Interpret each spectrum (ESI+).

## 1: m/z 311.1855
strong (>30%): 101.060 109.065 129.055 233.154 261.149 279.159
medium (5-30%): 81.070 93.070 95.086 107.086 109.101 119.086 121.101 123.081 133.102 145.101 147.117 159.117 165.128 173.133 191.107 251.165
Ion C17H27O5+, likely [M+H]+ of C17H26O5; structure open. Retention time: 541 s.
Peak formulas, by exact mass: 279.159: C16H23O4+ loss of CH4O; 261.149: C16H21O3+ loss of CH6O2; 251.165: C15H23O3+ loss of C2H4O2; 233.154: C15H21O2+ loss of C2H6O3; 191.107: C12H15O2+; 173.133: C13H17+; 165.128: C11H17O+; 159.117: C12H15+; 147.117: C11H15+; 145.101: C11H13+; 133.102: C10H13+; 129.055: C6H9O3+; 123.081: C8H11O+; 121.101: C9H13+; 119.086: C9H11+; 109.101: C8H13+; 109.065: C7H9O+; 107.086: C8H11+; 101.060: C5H9O2+; 95.086: C7H11+; 93.070: C7H9+; 81.070: C6H9+

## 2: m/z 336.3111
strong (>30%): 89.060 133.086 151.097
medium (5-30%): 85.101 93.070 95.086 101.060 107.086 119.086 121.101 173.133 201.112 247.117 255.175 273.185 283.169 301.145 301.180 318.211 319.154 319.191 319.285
[M+NH4]+ of C18H38O4; probably Triethylene Glycol Monododecyl Ether, CCCCCCCCCCCCOCCOCCOCCO or a near isomer. Likely class: Organooxygen compounds. Retention time: 544 s.
Candidates for C18H38O4 [M+NH4]+, with the chance of each: Triethylene Glycol Monododecyl Ether, CCCCCCCCCCCCOCCOCCOCCO 0.43; other 0.57
Peak formulas, by exact mass: 319.285: C18H39O4+ loss of NH3; 151.097: C6H15O4+; 121.101: C9H13+; 119.086: C9H11+; 107.086: C8H11+; 101.060: C5H9O2+; 95.086: C7H11+; 93.070: C7H9+; 85.101: C6H13+

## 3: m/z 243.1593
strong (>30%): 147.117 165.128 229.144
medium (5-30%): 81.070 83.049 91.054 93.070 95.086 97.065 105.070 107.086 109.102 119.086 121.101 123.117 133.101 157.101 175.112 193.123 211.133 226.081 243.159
A weak lead: FA 12:2;O2 methyl ester, C13H22O4, [M+H]+. Retention time: 545 s.
Peak formulas, by exact mass: 243.159: precursor; 229.144: C12H21O4+ loss of CH2; 211.133: C12H19O3+ loss of CH4O; 193.123: C12H17O2+ loss of CH6O2; 175.112: C12H15O+ loss of CH8O3; 165.128: C11H17O+ loss of C2H6O3; 157.101: C12H13+ loss of CH10O4; 147.117: C11H15+ loss of C2H8O4; 133.101: C10H13+; 123.117: C9H15+; 121.101: C9H13+; 119.086: C9H11+; 109.102: C8H13+; 107.086: C8H11+; 105.070: C8H9+; 97.065: C6H9O+; 95.086: C7H11+; 93.070: C7H9+; 91.054: C7H7+; 83.049: C5H7O+; 81.070: C6H9+

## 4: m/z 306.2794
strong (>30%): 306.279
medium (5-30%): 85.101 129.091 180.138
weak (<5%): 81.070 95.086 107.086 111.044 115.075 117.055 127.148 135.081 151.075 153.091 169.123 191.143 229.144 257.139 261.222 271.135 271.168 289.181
The ion is C20H36NO+. A better scan would help confirm this. Retention time: 549 s.
Peak formulas, by exact mass: 306.279: precursor; 261.222: C18H29O+ loss of C2H7N; 191.143: C13H19O+; 180.138: C11H18NO+; 135.081: C9H11O+; 127.148: C9H19+; 107.086: C8H11+; 95.086: C7H11+; 85.101: C6H13+; 81.070: C6H9+

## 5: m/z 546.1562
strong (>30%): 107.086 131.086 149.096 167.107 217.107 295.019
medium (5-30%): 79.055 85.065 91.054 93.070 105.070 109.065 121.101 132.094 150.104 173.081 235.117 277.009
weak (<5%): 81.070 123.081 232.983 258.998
Low-mass fragments fit 149.096 C10H13O+, 131.086 C10H11+, 121.101 C9H13+, 109.065 C7H9O+, 107.086 C8H11+, 105.070 C8H9+, 93.070 C7H9+, 91.054 C7H7+, 85.065 C5H9O+, 79.055 C6H7+. Formula candidates: C17H34NNaO15P+ 0.13; C21H28N3O14+ 0.11; C28H29NNaO7S+ 0.10. Retention time: 553 s.

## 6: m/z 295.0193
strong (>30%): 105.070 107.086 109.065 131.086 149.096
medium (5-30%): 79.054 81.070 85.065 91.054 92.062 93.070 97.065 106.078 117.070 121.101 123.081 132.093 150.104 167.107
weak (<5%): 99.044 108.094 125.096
Low-mass fragments fit 93.070 C7H9+, 91.054 C7H7+, 85.065 C5H9O+, 81.070 C6H9+, 79.054 C6H7+. Commonly read as 91.054 (benzyl or tropylium), though other structures fit. Retention time: 556 s.

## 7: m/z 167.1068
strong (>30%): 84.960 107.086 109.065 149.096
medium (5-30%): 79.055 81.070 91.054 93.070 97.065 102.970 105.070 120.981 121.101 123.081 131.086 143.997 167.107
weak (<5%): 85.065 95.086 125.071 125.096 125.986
The ion is C10H15O2+. May be an in-source fragment. Retention time: 557 s.
Peak formulas, by exact mass: 167.107: precursor; 149.096: C10H13O+ loss of H2O; 131.086: C10H11+ loss of 2 H2O; 123.081: C8H11O+ loss of C2H4O; 121.101: C9H13+ loss of CH2O2; 109.065: C7H9O+ loss of C3H6O; 107.086: C8H11+ loss of C2H4O2; 105.070: C8H9+ loss of C2H6O2; 97.065: C6H9O+ loss of C4H6O; 93.070: C7H9+ loss of C3H6O2; 91.054: C7H7+ loss of C3H8O2; 85.065: C5H9O+ loss of C5H6O; 81.070: C6H9+ loss of C4H6O2; 79.055: C6H7+ loss of C4H8O2

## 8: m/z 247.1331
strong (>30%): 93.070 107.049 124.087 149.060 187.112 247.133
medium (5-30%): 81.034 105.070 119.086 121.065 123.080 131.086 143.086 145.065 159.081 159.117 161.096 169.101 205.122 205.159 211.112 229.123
The ion is C15H19O3+. Retention time: 560 s.
Peak formulas, by exact mass: 247.133: precursor; 229.123: C15H17O2+ loss of H2O; 211.112: C15H15O+ loss of 2 H2O; 205.122: C13H17O2+ loss of C2H2O; 187.112: C13H15O+ loss of C2H4O2; 169.101: C13H13+ loss of C2H6O3; 161.096: C11H13O+ loss of C4H6O2; 159.117: C12H15+ loss of C3H4O3; 159.081: C11H11O+ loss of C4H8O2; 149.060: C9H9O2+ loss of C6H10O; 145.065: C10H9O+; 143.086: C11H11+; 131.086: C10H11+; 123.080: C8H11O+; 121.065: C8H9O+; 119.086: C9H11+; 107.049: C7H7O+; 105.070: C8H9+; 93.070: C7H9+; 81.034: C5H5O+

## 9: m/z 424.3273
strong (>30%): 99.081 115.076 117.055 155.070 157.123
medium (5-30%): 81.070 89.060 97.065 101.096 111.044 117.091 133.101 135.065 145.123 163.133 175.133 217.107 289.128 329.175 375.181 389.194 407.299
Tentative composition C21H46NO7+. Retention time: 562 s.
Peak formulas, by exact mass: 407.299: C21H43O7+ loss of NH3; 217.107: C10H17O5+; 175.133: C9H19O3+; 163.133: C8H19O3+; 157.123: C9H17O2+; 155.070: C8H11O3+; 145.123: C8H17O2+; 135.065: C5H11O4+; 133.101: C10H13+; 117.091: C6H13O2+; 117.055: C5H9O3+; 115.076: C6H11O2+; 111.044: C6H7O2+; 101.096: C6H13O+; 99.081: C6H11O+; 97.065: C6H9O+; 89.060: C4H9O2+; 81.070: C6H9+

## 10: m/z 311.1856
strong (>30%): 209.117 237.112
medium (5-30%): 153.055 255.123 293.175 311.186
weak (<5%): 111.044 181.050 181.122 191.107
Tentative composition C17H27O5+. Retention time: 562 s.
Peak formulas, by exact mass: 311.186: precursor; 293.175: C17H25O4+ loss of H2O; 255.123: C13H19O5+ loss of C4H8; 237.112: C13H17O4+ loss of C4H10O; 209.117: C12H17O3+; 191.107: C12H15O2+; 181.050: C9H9O4+; 153.055: C8H9O3+; 111.044: C6H7O2+

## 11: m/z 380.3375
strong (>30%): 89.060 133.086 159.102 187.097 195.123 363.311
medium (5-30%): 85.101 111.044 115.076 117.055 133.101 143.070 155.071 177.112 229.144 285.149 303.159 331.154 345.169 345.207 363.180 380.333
[M+NH4]+ of C20H42O5; probably 3,6,9,12-Tetraoxatetracosan-1-ol, CCCCCCCCCCCCOCCOCCOCCOCCO or a near isomer. Likely class: Organooxygen compounds. Retention time: 563 s.
Candidates for C20H42O5 [M+NH4]+, with the chance of each: 3,6,9,12-Tetraoxatetracosan-1-ol, CCCCCCCCCCCCOCCOCCOCCOCCO 0.34; other 0.66
Peak formulas, by exact mass: 363.311: C20H43O5+ loss of NH3; 195.123: C8H19O5+; 159.102: C8H15O3+; 143.070: C7H11O3+; 133.101: C10H13+; 117.055: C5H9O3+; 115.076: C6H11O2+; 111.044: C6H7O2+; 85.101: C6H13+

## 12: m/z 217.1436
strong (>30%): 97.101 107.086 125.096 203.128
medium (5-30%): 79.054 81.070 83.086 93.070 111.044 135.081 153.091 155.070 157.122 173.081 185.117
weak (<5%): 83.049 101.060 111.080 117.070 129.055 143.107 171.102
[M+H]+ of C11H20O4, probably Dimethyl azelate, COC(=O)CCCCCCCC(=O)OC. Likely class: Fatty Acyls. Retention time: 563 s.
Candidates for C11H20O4 [M+H]+, with the chance of each: Dimethyl azelate, COC(=O)CCCCCCCC(=O)OC 0.71; 10-Methoxy-10-oxodecanoic acid, COC(=O)CCCCCCCCC(=O)O 0.04; other 0.25
Peak formulas, by exact mass: 203.128: C10H19O4+ loss of CH2; 185.117: C10H17O3+ loss of CH4O; 173.081: C8H13O4+ loss of C3H8; 171.102: C9H15O3+ loss of C2H6O; 157.122: C9H17O2+ (piece *CCCCCCCC(=O)OC); 155.070: C8H11O3+ loss of C3H10O; 153.091: C9H13O2+ loss of C2H8O2; 135.081: C9H11O+ loss of C2H10O3; 125.096: C8H13O+ loss of C3H8O3; 111.044: C6H7O2+; 107.086: C8H11+; 97.101: C7H13+; 93.070: C7H9+; 83.086: C6H11+; 81.070: C6H9+; 79.054: C6H7+

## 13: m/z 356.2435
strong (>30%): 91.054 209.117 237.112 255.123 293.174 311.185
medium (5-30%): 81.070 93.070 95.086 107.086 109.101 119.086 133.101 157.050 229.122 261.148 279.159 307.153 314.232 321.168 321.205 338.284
Tentative composition C19H34NO5+. Retention time: 564 s.
Peak formulas, by exact mass: 321.205: C19H29O4+ loss of H2O + NH3; 314.232: C17H32NO4+ loss of C2H2O; 311.185: C17H27O5+ loss of C2H7N; 293.174: C17H25O4+ loss of C2H9NO; 279.159: C16H23O4+ loss of C3H11NO; 261.148: C16H21O3+ loss of C3H13NO2; 255.123: C13H19O5+; 209.117: C12H17O3+; 157.050: C7H9O4+; 133.101: C10H13+; 119.086: C9H11+; 109.101: C8H13+; 107.086: C8H11+; 95.086: C7H11+; 93.070: C7H9+; 91.054: C7H7+; 81.070: C6H9+

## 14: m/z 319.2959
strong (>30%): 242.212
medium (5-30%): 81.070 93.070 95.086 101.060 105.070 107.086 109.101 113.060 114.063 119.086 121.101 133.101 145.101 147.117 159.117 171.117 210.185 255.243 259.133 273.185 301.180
Tentative composition C17H39N2O3+. Another ion of the same compound would help confirm this. Retention time: 567 s.
Peak formulas, by exact mass: 255.243: C15H31N2O+ loss of C2H8O2; 242.212: C14H28NO2+ loss of C3H11NO; 159.117: C12H15+; 147.117: C11H15+; 145.101: C11H13+; 133.101: C10H13+; 121.101: C9H13+; 119.086: C9H11+; 113.060: C6H9O2+; 109.101: C8H13+; 107.086: C8H11+; 105.070: C8H9+; 101.060: C5H9O2+; 95.086: C7H11+; 93.070: C7H9+; 81.070: C6H9+

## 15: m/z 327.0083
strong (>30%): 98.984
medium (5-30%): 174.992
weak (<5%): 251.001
Tentative composition C9H19Cl3O4P+. Retention time: 567 s.
Candidates for C9H18Cl3O4P [M+H]+, with the chance of each: Tris(2-chloropropyl) phosphate, CC(Cl)COP(=O)(OCC(C)Cl)OCC(C)Cl 0.39; Tris(1-chloro-2-propyl)phosphate, CC(CCl)OP(=O)(OC(C)CCl)OC(C)CCl 0.17; bis(1-chloropropan-2-yl) 2-chloropropyl phosphate, CC(Cl)COP(=O)(OC(C)CCl)OC(C)CCl 0.06; 1-chloropropan-2-yl bis(2-chloropropyl) phosphate, CC(Cl)COP(=O)(OCC(C)Cl)OC(C)CCl 0.04; Tris(3-chloropropyl) phosphate, O=P(OCCCCl)(OCCCCl)OCCCCl 0.04; other 0.30

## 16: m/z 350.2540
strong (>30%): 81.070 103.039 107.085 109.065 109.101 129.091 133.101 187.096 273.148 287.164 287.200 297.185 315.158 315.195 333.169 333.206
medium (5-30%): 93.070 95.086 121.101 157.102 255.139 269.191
Tentative composition C17H36NO6+. Another ion of the same compound would help confirm this. Retention time: 567 s.

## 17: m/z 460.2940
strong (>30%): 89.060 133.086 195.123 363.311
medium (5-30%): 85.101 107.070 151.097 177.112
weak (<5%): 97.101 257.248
[M+NH4]+ of C20H42O8S; probably CCCCCCCCCCCCOCCOCCOCCOCCOS(=O)(=O)O or a near isomer. Likely class: Organic sulfuric acids and derivatives. Retention time: 568 s.
Candidates for C20H42O8S [M+NH4]+, with the chance of each: CCCCCCCCCCCCOCCOCCOCCOCCOS(=O)(=O)O 0.75; other 0.25
Peak formulas, by exact mass: 363.311: C20H43O5+ loss of H3NO3S; 257.248: C16H33O2+; 195.123: C8H19O5+; 177.112: C8H17O4+; 151.097: C6H15O4+; 133.086: C6H13O3+; 107.070: C4H11O3+; 89.060: C4H9O2+; 85.101: C6H13+

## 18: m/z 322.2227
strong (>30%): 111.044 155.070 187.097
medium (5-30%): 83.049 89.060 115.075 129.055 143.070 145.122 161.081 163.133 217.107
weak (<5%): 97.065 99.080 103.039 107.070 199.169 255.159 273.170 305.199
The ion is C15H32NO6+. Retention time: 568 s.
Peak formulas, by exact mass: 163.133: C8H19O3+; 161.081: C7H13O4+; 155.070: C8H11O3+; 145.122: C8H17O2+; 143.070: C7H11O3+; 129.055: C6H9O3+; 115.075: C6H11O2+; 111.044: C6H7O2+; 89.060: C4H9O2+; 83.049: C5H7O+

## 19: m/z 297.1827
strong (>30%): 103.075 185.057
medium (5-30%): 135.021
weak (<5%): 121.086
Low-mass fragments fit 103.075 C5H11O2+. Formula candidates: C13H30O5P+ 0.35. Retention time: 571 s.

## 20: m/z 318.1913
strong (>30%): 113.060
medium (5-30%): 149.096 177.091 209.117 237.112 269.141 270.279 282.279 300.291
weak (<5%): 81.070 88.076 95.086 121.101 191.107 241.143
Tentative composition C15H28NO6+. A better scan would help confirm this. Retention time: 571 s.
Peak formulas, by exact mass: 237.112: C13H17O4+ loss of C2H11NO2; 209.117: C12H17O3+; 149.096: C10H13O+; 121.101: C9H13+; 113.060: C6H9O2+

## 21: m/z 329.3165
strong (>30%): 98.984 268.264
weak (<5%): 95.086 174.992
[M+H]+ of C19H40N2O2; a weak lead is N,N-dimethyl-3-(tetradecanoylamino)propan-1-amine oxide, CCCCCCCCCCCCCC(=O)NCCC[N+](C)(C)[O-] or something close to it. Retention time: 572 s.
Candidates for C19H40N2O2 [M+H]+, with the chance of each: N,N-dimethyl-3-(tetradecanoylamino)propan-1-amine oxide, CCCCCCCCCCCCCC(=O)NCCC[N+](C)(C)[O-] 0.70; other 0.30
Peak formulas, by exact mass: 268.264: C17H34NO+ loss of C2H7NO

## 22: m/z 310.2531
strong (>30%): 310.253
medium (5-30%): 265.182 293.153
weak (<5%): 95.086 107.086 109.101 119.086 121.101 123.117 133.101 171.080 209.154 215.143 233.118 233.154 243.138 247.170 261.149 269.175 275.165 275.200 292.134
Tentative composition C22H32N+. Retention time: 573 s.

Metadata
Source given for the study: environmental samples
Acquired on: Q Exactive
Study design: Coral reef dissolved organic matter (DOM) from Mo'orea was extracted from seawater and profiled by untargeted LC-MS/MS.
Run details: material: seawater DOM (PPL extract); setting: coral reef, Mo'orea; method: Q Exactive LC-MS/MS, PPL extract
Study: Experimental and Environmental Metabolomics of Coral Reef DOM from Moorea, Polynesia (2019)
